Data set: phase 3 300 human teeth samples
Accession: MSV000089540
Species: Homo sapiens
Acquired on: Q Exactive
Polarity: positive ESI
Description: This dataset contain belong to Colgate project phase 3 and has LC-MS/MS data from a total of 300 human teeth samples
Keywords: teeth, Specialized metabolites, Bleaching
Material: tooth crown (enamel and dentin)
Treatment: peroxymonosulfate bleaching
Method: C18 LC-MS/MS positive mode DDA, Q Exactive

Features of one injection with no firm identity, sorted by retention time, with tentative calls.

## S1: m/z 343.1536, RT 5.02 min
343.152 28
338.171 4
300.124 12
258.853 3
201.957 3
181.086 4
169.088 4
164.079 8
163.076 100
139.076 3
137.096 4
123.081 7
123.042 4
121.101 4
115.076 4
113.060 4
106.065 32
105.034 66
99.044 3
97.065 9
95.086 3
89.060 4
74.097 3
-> Ion C18H24NaO5+, likely [M+Na]+ of C18H24O5; structure open. This ion alone may not settle the call. (p = 0.74).
Peaks:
  97.065 C6H9O+
  105.034 C7H5O+
  113.060 C6H9O2+
  115.076 C6H11O2+
  123.042 C5H8NaO2+
  163.076 C10H11O2+
  181.086 C10H13O3+
  343.152 C18H24NaO5+ (precursor)

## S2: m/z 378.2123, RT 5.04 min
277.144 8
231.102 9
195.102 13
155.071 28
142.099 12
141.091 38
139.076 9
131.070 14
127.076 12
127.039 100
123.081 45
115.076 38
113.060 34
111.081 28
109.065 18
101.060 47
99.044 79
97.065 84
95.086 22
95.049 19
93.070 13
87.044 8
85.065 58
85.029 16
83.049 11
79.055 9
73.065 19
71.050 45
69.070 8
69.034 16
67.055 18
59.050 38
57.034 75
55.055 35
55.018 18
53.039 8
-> Ion C17H32NO8+, likely [M+NH4]+ of C17H28O8; structure open. (p = 0.88).
Peaks:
  53.039 C4H5+
  55.018 C3H3O+
  55.055 C4H7+
  57.034 C3H5O+
  59.050 C3H7O+
  67.055 C5H7+
  69.034 C4H5O+
  69.070 C5H9+
  71.050 C4H7O+
  73.065 C4H9O+
  79.055 C6H7+
  83.049 C5H7O+
  85.029 C4H5O2+
  85.065 C5H9O+
  87.044 C4H7O2+
  93.070 C7H9+
  95.049 C6H7O+
  95.086 C7H11+
  97.065 C6H9O+
  99.044 C5H7O2+
  101.060 C5H9O2+
  109.065 C7H9O+
  111.081 C7H11O+
  113.060 C6H9O2+
  115.076 C6H11O2+
  127.039 C6H7O3+
  127.076 C7H11O2+
  131.070 C6H11O3+
  139.076 C8H11O2+
  141.091 C8H13O2+
  155.071 C8H11O3+
  195.102 C11H15O3+
  231.102 C14H15O3+
  277.144 C16H21O4+

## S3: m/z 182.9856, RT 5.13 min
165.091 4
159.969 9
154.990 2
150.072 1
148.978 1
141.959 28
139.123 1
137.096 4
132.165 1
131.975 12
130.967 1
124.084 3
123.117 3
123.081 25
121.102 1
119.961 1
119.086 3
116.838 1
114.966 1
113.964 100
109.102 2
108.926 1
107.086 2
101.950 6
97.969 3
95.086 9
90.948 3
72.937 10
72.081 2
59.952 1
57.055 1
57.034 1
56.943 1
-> Likely inorganic or metal-containing ion. (p = 0.80)

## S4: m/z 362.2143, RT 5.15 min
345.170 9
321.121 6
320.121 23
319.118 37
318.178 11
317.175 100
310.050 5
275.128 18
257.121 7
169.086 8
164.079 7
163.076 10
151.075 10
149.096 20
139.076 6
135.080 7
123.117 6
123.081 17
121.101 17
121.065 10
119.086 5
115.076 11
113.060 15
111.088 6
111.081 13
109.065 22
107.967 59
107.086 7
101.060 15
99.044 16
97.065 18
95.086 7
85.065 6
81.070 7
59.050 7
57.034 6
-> Small ions: 149.096 C10H13O+, 135.080 C9H11O+, 123.117 C9H15+, 121.101 C9H13+, 121.065 C8H9O+, 119.086 C9H11+, 115.076 C6H11O2+, 113.060 C6H9O2+, 111.081 C7H11O+, 109.065 C7H9O+, 101.060 C5H9O2+, 99.044 C5H7O2+, 97.065 C6H9O+, 95.086 C7H11+, 85.065 C5H9O+, 81.070 C6H9+, 59.050 C3H7O+, 57.034 C3H5O+. Formula: undetermined. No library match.

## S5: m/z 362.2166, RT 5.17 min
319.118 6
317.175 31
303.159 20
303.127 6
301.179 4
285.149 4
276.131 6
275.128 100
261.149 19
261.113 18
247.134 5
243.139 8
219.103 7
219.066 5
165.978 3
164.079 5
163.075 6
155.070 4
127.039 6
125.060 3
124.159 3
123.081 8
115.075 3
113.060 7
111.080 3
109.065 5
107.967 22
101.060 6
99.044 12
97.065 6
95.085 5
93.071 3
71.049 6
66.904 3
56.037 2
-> The ion is C17H32NO7+. This scan alone may not settle the call. Much of the strong signal is not assigned to this ion.

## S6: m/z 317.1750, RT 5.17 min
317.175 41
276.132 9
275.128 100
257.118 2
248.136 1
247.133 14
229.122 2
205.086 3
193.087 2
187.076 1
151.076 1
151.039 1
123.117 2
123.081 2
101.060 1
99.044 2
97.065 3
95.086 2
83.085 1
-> Ion C19H25O4+, likely [M+H]+ of C19H24O4; structure open. (p = 0.80).
Peaks:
  247.133 C15H19O3+ (C4H6O lost)
  275.128 C16H19O4+ (C3H6 lost)
  317.175 C19H25O4+ (precursor)

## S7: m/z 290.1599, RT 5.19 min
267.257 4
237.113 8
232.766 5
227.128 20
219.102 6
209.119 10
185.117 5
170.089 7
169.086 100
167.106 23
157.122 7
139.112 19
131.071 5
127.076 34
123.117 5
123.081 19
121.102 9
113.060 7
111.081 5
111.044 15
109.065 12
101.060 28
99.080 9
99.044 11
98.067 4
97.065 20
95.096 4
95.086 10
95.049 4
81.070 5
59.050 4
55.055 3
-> Ion C13H24NO6+, likely [M+NH4]+ of C13H20O6; structure open. (p = 0.90).
Peaks:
  59.050 C3H7O+
  81.070 C6H9+
  95.049 C6H7O+
  95.086 C7H11+
  97.065 C6H9O+
  99.044 C5H7O2+
  99.080 C6H11O+
  101.060 C5H9O2+
  109.065 C7H9O+
  111.044 C6H7O2+
  111.081 C7H11O+
  113.060 C6H9O2+
  121.102 C9H13+
  123.117 C9H15+
  127.076 C7H11O2+
  131.071 C6H11O3+
  139.112 C9H15O+
  157.122 C9H17O2+
  167.106 C10H15O2+
  169.086 C9H13O3+
  185.117 C10H17O3+
  209.119 C12H17O3+ (CH7NO3 lost)
  219.102 C13H15O3+ (H9NO3 lost)
  227.128 C12H19O4+ (CH5NO2 lost)
  237.113 C13H17O4+ (2 H2O + NH3 lost)
Ranked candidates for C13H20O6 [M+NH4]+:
  6,8-dioxotridecanedioic acid, O=C(O)CCCCC(=O)CC(=O)CCCCC(=O)O 0.05
  CCC1CC(=O)OC(C)CC(=O)OC(C)CC(=O)O1 0.03
  CC(C)(CC(=O)CC(=O)CC(C)(C)C(=O)O)C(=O)O (in silico) 0.03
  none of these 0.89

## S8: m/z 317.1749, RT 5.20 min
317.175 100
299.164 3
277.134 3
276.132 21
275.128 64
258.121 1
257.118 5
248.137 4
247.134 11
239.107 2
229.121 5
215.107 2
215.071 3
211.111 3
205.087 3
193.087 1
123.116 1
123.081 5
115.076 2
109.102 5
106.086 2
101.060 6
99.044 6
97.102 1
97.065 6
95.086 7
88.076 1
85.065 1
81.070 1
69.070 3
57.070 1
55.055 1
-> Ion C19H25O4+, likely [M+H]+ of C19H24O4; structure open. (p = 0.78).
Peaks:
  69.070 C5H9+
  95.086 C7H11+
  97.065 C6H9O+
  99.044 C5H7O2+
  101.060 C5H9O2+
  109.102 C8H13+
  205.087 C12H13O3+
  215.071 C13H11O3+
  247.134 C15H19O3+ (C4H6O lost)
  257.118 C16H17O3+ (C3H8O lost)
  275.128 C16H19O4+ (C3H6 lost)
  299.164 C19H23O3+ (H2O lost)
  317.175 C19H25O4+ (precursor)
